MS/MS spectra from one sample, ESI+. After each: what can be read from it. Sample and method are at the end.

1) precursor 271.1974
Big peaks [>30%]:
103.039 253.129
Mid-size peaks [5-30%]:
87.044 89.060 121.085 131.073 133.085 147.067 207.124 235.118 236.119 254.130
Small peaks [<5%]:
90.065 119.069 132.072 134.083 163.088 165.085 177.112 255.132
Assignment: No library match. Formula: undetermined. By mass alone: 89.060 C4H9O2+. Commonly read as 89.060 (polyethylene glycol unit), though other structures fit. It comes off at 1.8 min.

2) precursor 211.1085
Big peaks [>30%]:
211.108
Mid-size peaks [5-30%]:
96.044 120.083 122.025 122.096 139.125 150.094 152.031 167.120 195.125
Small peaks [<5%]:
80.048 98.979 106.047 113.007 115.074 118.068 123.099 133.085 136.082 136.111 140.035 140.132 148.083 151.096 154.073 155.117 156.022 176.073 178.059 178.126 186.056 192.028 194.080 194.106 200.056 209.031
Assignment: The ion is C10H15N2O3+. This scan alone may not settle the call. It comes off at 1.9 min.

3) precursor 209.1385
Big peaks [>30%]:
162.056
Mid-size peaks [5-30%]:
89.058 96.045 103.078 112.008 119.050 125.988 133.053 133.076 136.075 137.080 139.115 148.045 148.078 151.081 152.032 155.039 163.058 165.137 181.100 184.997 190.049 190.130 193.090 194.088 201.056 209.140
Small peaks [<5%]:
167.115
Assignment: Best ion formula, uncertain: C9H21O5+. Some main peaks are unassigned, so the spectrum may be mixed. It comes off at 2.0 min.

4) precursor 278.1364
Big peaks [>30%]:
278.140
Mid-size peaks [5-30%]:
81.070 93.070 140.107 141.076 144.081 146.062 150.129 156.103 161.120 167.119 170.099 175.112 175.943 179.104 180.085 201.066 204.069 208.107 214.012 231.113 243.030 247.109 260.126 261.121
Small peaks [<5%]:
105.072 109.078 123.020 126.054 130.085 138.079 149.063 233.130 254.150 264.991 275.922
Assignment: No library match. Formula: undetermined. Precursor loses H2O to 260.126. By mass alone: 156.103 C8H14NO2+, 150.129 C10H16N+, 141.076 C5H9N4O+, 93.070 C7H9+, 81.070 C6H9+. It comes off at 2.0 min.

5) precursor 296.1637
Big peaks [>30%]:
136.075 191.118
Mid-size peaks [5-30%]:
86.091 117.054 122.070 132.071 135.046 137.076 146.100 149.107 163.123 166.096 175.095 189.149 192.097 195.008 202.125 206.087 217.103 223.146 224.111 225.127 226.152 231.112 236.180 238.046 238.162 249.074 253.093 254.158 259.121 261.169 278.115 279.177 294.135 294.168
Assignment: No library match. Formula: undetermined. By mass alone: 163.123 C10H15N2+, 149.107 C9H13N2+, 117.054 C5H9O3+. It comes off at 2.1 min.

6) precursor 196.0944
Big peaks [>30%]:
138.066 196.093 [precursor]
Mid-size peaks [5-30%]:
82.065 [C5H8N+ (C3H7NaO3 lost)] 84.082 95.062 110.072 114.972 120.078 [C6H11NNa+ (C2H4O3 lost)] 139.061 146.098 149.056 149.066 171.956 173.100 177.109 180.103 181.068
Small peaks [<5%]:
136.112
Assignment: Likely formula C8H15NO3 ([M+Na]+, ion C8H15NNaO3+). This ion alone may not settle the call. Confidence 0.72. It comes off at 2.2 min.

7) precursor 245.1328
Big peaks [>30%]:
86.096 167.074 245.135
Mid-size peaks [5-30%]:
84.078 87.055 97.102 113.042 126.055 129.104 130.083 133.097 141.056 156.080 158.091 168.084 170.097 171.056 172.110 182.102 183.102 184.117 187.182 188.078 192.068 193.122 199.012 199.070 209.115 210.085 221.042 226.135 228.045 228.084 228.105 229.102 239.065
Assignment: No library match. Formula: undetermined. Precursor loses NH3 to 228.105. By mass alone: 133.097 C5H13N2O2+, 97.102 C7H13+, 87.055 C3H7N2O+, 86.096 C5H12N+. Commonly read as 86.096 (leucine or isoleucine immonium), though other structures fit. It comes off at 2.4 min.

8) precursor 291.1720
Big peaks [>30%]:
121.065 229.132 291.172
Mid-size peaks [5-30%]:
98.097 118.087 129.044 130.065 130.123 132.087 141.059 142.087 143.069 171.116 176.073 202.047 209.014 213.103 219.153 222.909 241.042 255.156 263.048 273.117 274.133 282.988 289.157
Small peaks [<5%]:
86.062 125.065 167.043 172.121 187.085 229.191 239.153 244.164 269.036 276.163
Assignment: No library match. Formula: undetermined. By mass alone: 142.087 C7H12NO2+, 130.065 C9H8N+, 118.087 C5H12NO2+, 98.097 C6H12N+. It comes off at 2.4 min.

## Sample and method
Species: Homo sapiens
Mass spectrometer: maXis impact HD
Study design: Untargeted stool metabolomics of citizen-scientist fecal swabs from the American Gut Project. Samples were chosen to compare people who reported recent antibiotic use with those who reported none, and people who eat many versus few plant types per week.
Material: stool (fecal swab)
Method: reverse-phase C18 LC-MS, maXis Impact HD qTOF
Extract: 90% ethanol-water
Data set: American Gut Phase 1 - Metabolomics
Repository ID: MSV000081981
